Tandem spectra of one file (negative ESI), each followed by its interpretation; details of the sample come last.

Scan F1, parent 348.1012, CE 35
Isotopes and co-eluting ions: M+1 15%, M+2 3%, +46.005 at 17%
> peak(207.057, 100) (C13H7N2O-)
> peak(304.084, 81)
-> Tentatively Ampicillin, CC1(C)SC2C(NC(=O)C(N)c3ccccc3)C(=O)N2C1C(=O)O or a related isomer (C16H19N3O4S, [M-H]-). This scan alone may not settle the call. Confidence 0.56. RT = 8.2 min.
Candidates for C16H19N3O4S [M-H]-, with the chance of each: Ampicillin, CC1(C)SC2C(NC(=O)C(N)c3ccccc3)C(=O)N2C1C(=O)O 0.56 | CC1(C)SC2CN(NC(=O)Cc3ccccc3)C(=O)N2C1C(=O)O 0.06 | Penicillin T, CC1(C)SC2C(NC(=O)Cc3ccc(N)cc3)C(=O)N2C1C(=O)O 0.06 | cephradine, CC1=C(C(=O)O)N2C(=O)C(NC(=O)C(N)C3=CCC=CC3)C2SC1 0.04 | other 0.28

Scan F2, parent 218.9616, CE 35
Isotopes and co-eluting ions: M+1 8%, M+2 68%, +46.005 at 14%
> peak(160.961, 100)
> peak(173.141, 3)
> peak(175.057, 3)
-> Ion formula C8H5Cl2O3-; adduct and structure open. This scan alone may not settle the call. Much of the strong signal is not assigned to this ion. RT = 8.3 min

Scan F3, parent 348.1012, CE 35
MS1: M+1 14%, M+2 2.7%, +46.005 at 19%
> peak(207.077, 100) (C10H11N2O3-)
> peak(304.061, 87)
-> Tentatively Ampicillin, CC1(C)SC2C(NC(=O)C(N)c3ccccc3)C(=O)N2C1C(=O)O or a related isomer (C16H19N3O4S, [M-H]-). This scan alone may not settle the call. Confidence 0.68. RT = 8.3 min.
Candidates for C16H19N3O4S [M-H]-, with the chance of each: Ampicillin, CC1(C)SC2C(NC(=O)C(N)c3ccccc3)C(=O)N2C1C(=O)O 0.68 | Penicillin T, CC1(C)SC2C(NC(=O)Cc3ccc(N)cc3)C(=O)N2C1C(=O)O 0.03 | other 0.29

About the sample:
Listed for the study as a whole: Jatropha curcas, blank sample
MS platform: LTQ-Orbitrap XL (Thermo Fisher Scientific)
Sample: dev stage: stage 3; tissue: fruit; isolate: KDRI2022_SE15_JC0003; organism: Jatropha curcas
Dataset: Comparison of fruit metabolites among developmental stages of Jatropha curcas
